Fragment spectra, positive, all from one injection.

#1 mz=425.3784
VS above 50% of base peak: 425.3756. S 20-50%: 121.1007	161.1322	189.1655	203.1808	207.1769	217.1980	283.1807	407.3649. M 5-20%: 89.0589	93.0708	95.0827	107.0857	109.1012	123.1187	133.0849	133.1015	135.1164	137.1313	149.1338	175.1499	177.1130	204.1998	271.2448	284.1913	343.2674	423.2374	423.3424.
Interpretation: Composition C30H49O+; not identified further. Retention 5.6 min.

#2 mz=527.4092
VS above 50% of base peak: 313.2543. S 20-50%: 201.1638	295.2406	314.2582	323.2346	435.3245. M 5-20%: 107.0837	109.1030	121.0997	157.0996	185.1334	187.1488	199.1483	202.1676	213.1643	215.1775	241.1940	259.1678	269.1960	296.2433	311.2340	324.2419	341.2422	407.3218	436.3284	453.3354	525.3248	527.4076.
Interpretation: Composition C34H55O4+; not identified further. This scan alone may not settle the call. Retention 5.7 min.

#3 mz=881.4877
VS above 50% of base peak: 199.1496	313.2509	435.3250 [C30H43O2+]	453.3374 [C30H45O3+]. S 20-50%: 201.1628 [C15H21+]	279.1076 [C11H19O8+]	295.2406 [C22H31+]	311.2381 [C22H31O+]	314.2521	436.3299	454.3447 [C30H46O3+•]	881.4796 [C46H73O16+ precursor]. M 5-20%: 147.0698	162.1370	171.1149	172.1167	211.0674	215.1802 [C16H23+]	219.1755 [C15H23O+]	259.1638	312.2435	323.2355 [C23H31O+]	324.2363	341.2511	371.2598 [C24H35O3+]	403.2399	417.3014 [C26H41O4+]	485.2934 [C22H45O11+].
Interpretation: Composition C46H73O16+; not identified further. Retention 5.7 min.
Chance of each structure for C46H74O17 [M+H-H2O]+: Gypenoside A, CC(C)=CC1CC(O)(C2CCC3(C)C2CCC2C4(C=O)CCC(OC5OCC(O)C(OC6OCC(O)C(O)C6O)C5OC5OC(C)C(O)C(O)C5O)C(C)(C)C4CCC23C)C(O)O1: 0.30 | CC(C)=CC1CC(O)(C2CCC3(C)C2CCC2C4(C=O)CCC(OC5OCC(O)C(OC6OCC(O)C(O)C6OC6OC(C)C(O)C(O)C6O)C5O)C(C)(C)C4CCC23C)C(O)O1: 0.04 | none of these: 0.66

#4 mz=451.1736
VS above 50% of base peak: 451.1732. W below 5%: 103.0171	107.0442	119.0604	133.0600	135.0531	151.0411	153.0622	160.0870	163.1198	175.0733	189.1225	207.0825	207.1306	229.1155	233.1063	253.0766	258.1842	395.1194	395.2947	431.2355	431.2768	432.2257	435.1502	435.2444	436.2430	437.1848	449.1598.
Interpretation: Fragments with one fitting formula: 160.0870 C9H10N3+, 119.0604 C7H7N2+. Retention 6.7 min.

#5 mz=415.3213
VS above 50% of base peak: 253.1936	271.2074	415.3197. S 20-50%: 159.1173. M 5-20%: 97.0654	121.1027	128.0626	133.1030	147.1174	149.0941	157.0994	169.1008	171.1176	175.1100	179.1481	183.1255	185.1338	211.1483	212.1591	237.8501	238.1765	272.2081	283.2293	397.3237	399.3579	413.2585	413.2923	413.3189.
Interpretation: Composition C27H43O3+; not identified further. Retention 7.5 min.

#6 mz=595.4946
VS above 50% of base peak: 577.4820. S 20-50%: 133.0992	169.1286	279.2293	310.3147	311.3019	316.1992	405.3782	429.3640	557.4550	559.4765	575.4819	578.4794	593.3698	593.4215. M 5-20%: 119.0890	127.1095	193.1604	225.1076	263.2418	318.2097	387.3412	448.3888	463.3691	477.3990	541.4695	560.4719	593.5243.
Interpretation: Ion formula probably C36H67O6+. Much of the strong signal is not assigned to this ion. Retention 8.1 min.

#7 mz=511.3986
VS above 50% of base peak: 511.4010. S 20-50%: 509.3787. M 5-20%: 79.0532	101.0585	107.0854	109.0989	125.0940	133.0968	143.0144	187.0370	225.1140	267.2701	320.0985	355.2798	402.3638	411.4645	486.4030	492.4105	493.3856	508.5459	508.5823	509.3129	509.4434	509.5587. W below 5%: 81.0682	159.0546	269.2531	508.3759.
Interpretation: Fragments with one fitting formula: 133.0968 C5H13N2O2+, 107.0854 C8H11+. Retention 8.2 min.

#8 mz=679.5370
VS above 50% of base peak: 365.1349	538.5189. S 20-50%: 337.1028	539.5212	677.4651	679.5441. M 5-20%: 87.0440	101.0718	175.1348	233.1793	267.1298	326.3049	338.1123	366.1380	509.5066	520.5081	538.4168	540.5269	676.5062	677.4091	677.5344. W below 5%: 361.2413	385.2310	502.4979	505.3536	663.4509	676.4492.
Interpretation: Ion formula probably C36H76N2O7P+. Retention 8.5 min.

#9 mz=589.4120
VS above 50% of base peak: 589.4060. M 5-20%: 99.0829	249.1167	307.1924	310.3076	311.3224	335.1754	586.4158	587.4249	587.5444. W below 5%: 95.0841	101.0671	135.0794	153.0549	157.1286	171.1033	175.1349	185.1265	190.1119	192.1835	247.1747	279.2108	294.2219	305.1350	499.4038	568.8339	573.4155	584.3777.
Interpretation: Fragments with one fitting formula: 153.0549 C8H9O3+. Retention 8.5 min.

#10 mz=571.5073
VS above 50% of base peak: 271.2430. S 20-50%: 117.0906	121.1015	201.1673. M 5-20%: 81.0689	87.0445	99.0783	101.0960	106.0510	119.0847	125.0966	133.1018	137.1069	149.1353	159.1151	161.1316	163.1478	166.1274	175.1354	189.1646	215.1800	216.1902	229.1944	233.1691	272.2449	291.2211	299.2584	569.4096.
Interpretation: Formula candidates: C38H67O3+ (score 0.45, explains 54%). Fragments with one fitting formula: 163.1478 C12H19+, 137.1069 C8H13N2+, 133.1018 C10H13+, 125.0966 C8H13O+, 121.1015 C9H13+, 119.0847 C9H11+, 87.0445 C4H7O2+. Retention 9.2 min.

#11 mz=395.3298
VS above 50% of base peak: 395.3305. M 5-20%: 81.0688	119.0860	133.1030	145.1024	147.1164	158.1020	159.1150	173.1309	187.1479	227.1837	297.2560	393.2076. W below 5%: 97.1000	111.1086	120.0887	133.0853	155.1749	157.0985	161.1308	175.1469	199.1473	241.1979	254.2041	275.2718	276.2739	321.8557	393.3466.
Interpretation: Fragments with one fitting formula: 147.1164 C11H15+, 119.0860 C9H11+. Retention 9.2 min.

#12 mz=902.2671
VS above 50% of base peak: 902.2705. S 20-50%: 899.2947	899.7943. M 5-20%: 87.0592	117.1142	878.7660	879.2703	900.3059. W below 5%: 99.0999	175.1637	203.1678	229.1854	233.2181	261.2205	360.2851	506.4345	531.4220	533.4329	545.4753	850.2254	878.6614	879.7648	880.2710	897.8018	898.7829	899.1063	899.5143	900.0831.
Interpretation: Fragments with one fitting formula: 117.1142 C4H13N4+. Retention 9.5 min.

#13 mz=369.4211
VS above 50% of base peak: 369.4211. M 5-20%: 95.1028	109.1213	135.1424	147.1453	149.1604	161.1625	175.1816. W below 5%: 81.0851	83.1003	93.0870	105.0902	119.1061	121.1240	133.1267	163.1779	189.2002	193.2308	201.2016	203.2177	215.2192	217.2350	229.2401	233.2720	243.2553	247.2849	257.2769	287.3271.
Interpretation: Fragments with one fitting formula: 119.1061 C6H15O2+, 105.0902 C5H13O2+. Retention 9.6 min.

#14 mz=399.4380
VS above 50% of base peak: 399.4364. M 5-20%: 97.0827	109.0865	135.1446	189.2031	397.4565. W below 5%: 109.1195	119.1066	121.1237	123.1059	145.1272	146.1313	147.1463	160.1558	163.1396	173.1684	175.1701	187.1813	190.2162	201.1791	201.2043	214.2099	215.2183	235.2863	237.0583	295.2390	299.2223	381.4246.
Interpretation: Fragments with one fitting formula: 160.1558 C6H18N5+, 119.1066 C6H15O2+. Retention 9.6 min.

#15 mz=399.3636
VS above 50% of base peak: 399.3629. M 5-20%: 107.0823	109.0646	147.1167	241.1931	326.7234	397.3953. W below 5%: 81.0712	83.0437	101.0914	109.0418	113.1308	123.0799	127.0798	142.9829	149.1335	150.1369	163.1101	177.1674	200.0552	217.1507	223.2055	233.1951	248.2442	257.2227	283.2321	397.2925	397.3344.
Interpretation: Composition C28H47O+; not identified further. This scan alone may not settle the call. Retention 9.6 min.

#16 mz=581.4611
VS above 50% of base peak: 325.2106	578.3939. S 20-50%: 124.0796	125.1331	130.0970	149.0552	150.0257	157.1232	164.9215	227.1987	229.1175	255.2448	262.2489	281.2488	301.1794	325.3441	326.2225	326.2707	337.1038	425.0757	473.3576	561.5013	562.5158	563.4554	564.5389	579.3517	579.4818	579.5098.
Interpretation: Fragments with one fitting formula: 130.0970 C5H12N3O+, 125.1331 C9H17+. Retention 9.8 min.

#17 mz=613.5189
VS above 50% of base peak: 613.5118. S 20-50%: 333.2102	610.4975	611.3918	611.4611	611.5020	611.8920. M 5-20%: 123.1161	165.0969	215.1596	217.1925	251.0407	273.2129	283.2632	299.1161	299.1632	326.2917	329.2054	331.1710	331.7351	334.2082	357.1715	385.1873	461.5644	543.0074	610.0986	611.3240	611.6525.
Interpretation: Fragments with one fitting formula: 123.1161 C9H15+. Retention 10.1 min.

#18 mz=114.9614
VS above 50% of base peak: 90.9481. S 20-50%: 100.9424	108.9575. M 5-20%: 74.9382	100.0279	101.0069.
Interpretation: Likely inorganic or metal-containing ion. Retention 12.1 min.

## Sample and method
Sample origin: Homo sapiens
Mass spectrometer: maXis
Material: feces
Title: Danone fermentation study
